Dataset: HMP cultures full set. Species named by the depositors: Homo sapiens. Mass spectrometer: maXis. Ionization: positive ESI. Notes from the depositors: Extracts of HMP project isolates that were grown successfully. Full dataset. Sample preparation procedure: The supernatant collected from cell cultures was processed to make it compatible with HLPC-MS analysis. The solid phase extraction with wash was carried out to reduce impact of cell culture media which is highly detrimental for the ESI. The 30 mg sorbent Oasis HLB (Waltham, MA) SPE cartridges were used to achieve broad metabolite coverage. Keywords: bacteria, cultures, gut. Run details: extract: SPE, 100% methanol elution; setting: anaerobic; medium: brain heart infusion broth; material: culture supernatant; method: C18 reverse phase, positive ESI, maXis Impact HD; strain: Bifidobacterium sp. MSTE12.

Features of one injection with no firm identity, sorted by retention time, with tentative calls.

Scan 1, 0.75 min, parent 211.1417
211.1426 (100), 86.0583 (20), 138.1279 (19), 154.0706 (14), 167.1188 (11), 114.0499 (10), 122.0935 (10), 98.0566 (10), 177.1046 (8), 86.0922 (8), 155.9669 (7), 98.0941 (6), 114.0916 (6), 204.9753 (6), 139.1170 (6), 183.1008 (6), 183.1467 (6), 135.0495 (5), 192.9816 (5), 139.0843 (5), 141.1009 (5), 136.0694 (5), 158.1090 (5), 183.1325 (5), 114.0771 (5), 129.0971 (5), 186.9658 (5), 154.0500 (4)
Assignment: Neutral losses: CO to 183.1467. Fragments with one fitting formula: 114.0916 C6H12NO+.

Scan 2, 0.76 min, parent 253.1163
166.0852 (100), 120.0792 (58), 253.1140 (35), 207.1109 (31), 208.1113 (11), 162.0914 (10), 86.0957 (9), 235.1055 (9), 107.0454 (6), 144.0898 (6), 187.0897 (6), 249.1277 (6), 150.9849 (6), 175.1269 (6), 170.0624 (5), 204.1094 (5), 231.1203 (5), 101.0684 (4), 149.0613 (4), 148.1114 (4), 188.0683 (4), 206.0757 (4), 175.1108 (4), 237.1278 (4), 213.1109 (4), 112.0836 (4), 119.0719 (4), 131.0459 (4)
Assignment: Likely Ser-phe, NC(CO)C(=O)NC(Cc1ccccc1)C(=O)O or a close isomer (C12H16N2O4, [M+H]+). (p = 0.86).
Peaks:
  235.1055: C12H15N2O3+ loss of H2O
  207.1109: C11H15N2O2+ loss of CH2O2
  166.0852: C9H12NO2+ loss of C3H5NO2
  162.0914: C10H12NO+ loss of C2H5NO3
  148.1114: C10H14N+
  120.0792: C8H10N+
  107.0454: C2H7N2O3+
  86.0957: C5H12N+
Candidates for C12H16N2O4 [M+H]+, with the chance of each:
  86% Ser-phe, NC(CO)C(=O)NC(Cc1ccccc1)C(=O)O
  14% not listed

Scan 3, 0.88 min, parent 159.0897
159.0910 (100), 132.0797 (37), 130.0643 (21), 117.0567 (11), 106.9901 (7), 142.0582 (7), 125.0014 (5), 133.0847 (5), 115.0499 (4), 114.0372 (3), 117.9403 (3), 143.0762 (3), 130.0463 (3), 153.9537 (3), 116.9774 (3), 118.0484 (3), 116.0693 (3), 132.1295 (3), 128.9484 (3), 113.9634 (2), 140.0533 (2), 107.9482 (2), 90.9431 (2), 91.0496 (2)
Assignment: Neutral losses: HCN to 132.0797. Fragments with one fitting formula: 130.0643 C9H8N+.

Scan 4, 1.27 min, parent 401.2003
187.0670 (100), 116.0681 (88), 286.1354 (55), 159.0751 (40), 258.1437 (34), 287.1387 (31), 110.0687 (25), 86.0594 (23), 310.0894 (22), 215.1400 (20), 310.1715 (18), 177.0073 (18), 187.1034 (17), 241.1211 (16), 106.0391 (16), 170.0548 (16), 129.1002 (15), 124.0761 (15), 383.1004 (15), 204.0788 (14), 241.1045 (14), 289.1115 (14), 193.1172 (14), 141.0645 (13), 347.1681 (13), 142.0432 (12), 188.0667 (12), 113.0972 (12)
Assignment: Tentative composition C17H29N4O7+. This scan alone may not settle the call. (p = 0.67).
Peaks:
  289.1115: C10H17N4O6+
  287.1387: C16H19N2O3+
  258.1437: C11H20N3O4+
  215.1400: C10H19N2O3+
  204.0788: C15H10N+
  193.1172: C7H17N2O4+
  188.0667: C6H10N3O4+
  170.0548: C6H8N3O3+
  159.0751: C6H11N2O3+
  141.0645: C6H9N2O2+
  124.0761: C7H10NO+
  106.0391: C5H4N3+
  86.0594: C4H8NO+

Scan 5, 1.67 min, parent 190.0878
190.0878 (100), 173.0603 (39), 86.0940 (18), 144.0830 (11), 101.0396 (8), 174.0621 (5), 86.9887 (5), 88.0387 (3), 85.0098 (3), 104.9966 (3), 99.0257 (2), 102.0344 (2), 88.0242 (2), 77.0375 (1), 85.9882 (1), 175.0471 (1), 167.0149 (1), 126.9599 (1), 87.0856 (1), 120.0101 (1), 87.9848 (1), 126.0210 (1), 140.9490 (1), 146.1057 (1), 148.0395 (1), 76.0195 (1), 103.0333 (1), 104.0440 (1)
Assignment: Ion formula C8H16NO2S+; adduct and structure open. This scan alone may not settle the call.

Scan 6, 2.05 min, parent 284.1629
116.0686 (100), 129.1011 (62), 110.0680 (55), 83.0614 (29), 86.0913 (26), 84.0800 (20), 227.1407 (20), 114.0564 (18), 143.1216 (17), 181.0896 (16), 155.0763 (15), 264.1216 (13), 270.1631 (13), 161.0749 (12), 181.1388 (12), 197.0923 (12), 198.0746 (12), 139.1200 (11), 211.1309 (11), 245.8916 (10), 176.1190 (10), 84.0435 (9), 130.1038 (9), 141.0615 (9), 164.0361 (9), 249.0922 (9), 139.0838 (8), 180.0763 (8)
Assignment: Tentative composition C18H22NO2+. This scan alone may not settle the call. Some main peaks are unassigned, so the spectrum may be mixed.

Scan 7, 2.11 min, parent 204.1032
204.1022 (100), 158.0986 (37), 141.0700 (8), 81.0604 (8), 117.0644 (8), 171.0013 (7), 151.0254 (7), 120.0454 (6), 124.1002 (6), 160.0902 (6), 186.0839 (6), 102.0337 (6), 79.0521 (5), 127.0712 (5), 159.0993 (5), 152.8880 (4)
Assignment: Neutral losses: CH2O2 to 158.0986. Fragments with one fitting formula: 141.0700 C11H9+, 102.0337 C7H4N+.

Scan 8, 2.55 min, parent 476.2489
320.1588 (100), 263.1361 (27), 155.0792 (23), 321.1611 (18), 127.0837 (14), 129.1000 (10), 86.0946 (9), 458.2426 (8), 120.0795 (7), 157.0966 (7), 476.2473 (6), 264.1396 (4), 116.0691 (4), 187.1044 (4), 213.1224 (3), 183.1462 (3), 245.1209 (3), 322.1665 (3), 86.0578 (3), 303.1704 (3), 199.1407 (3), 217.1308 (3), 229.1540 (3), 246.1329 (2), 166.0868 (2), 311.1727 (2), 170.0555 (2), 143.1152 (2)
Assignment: Likely formula C23H33N5O6 ([M+H]+, ion C23H34N5O6+). (p = 0.79).
Peaks:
  476.2473: C23H34N5O6+ (precursor)
  320.1588: C16H22N3O4+
  157.0966: C7H13N2O2+
  155.0792: C5H9N5O+•
  120.0795: C8H10N+
Candidates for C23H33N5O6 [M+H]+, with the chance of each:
  11% CC(C)C(NC(=O)CN)C(=O)N1CCCC1C(=O)NCC(=O)NC(Cc1ccccc1)C(=O)O (in silico)
  89% not listed

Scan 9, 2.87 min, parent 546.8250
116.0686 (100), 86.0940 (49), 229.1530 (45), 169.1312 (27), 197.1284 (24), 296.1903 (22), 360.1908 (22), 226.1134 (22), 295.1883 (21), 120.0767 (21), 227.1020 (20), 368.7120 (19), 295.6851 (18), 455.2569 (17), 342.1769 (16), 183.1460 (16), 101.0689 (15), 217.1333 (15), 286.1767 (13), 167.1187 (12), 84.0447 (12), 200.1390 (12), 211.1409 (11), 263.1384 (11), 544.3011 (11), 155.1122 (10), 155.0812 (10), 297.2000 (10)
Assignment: Fragments with one fitting formula: 167.1187 C9H15N2O+, 84.0447 C4H6NO+.

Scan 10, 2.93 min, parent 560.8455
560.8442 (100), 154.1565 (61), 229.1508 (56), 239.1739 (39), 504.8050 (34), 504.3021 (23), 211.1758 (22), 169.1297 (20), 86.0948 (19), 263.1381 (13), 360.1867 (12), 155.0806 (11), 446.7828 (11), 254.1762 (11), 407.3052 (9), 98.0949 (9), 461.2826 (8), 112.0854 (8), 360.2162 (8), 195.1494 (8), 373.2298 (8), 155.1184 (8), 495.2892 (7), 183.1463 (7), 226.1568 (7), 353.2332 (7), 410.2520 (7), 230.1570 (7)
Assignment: Fragments with one fitting formula: 155.1184 C8H15N2O+, 98.0949 C6H12N+.

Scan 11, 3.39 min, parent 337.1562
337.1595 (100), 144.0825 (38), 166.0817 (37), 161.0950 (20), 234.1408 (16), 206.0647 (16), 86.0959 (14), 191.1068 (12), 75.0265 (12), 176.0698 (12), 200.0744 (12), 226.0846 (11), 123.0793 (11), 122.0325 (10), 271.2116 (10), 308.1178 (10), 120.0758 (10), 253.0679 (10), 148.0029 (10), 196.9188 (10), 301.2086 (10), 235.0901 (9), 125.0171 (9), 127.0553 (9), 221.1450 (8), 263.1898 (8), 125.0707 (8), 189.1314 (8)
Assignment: Fragments with one fitting formula: 86.0959 C5H12N+.

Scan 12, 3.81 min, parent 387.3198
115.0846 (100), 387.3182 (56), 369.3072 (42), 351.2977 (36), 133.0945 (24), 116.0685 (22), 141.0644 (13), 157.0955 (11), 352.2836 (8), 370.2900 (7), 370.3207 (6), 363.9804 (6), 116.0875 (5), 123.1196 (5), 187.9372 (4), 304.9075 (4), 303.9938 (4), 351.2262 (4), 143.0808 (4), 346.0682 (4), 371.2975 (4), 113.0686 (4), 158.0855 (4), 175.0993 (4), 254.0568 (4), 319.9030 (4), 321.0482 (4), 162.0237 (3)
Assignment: Ion formula C21H43N2O4+; adduct and structure open. This scan alone may not settle the call.

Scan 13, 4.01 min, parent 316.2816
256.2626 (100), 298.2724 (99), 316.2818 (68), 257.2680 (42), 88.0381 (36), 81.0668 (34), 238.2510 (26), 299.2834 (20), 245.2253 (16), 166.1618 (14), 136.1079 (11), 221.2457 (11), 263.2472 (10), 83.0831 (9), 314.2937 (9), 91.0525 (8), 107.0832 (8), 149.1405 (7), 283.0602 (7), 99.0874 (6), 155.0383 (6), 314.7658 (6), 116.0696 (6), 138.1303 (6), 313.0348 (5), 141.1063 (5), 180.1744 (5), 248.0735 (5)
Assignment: Fragments with one fitting formula: 116.0696 C5H10NO2+, 88.0381 C3H6NO2+.

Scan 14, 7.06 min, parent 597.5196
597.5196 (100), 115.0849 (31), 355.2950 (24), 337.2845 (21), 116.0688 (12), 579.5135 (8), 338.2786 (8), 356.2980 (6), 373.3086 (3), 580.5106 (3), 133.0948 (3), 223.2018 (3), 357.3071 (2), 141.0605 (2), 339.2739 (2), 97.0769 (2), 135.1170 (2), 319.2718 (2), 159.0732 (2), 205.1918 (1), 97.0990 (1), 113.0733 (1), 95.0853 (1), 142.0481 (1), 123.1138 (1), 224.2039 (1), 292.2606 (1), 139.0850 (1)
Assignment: Tentative composition C35H69N2O5+. This scan alone may not settle the call.

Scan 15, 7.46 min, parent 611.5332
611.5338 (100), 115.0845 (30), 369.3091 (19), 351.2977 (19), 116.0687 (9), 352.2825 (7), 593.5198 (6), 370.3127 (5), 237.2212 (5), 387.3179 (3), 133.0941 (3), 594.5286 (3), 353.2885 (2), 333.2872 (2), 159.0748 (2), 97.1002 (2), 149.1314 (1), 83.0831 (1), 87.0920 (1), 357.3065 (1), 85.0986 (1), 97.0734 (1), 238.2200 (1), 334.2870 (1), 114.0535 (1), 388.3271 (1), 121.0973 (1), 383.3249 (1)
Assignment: Ion formula C36H71N2O5+; adduct and structure open. (p = 1.00).
Peaks:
  611.5338: C36H71N2O5+ (precursor)
  593.5198: C36H69N2O4+ loss of H2O
  387.3179: C21H43N2O4+
  369.3091: C21H41N2O3+
  352.2825: C21H38NO3+
  351.2977: C21H39N2O2+
  333.2872: C21H37N2O+
  237.2212: C16H29O+
  159.0748: C6H11N2O3+
  149.1314: C11H17+
  97.1002: C7H13+
  87.0920: C4H11N2+
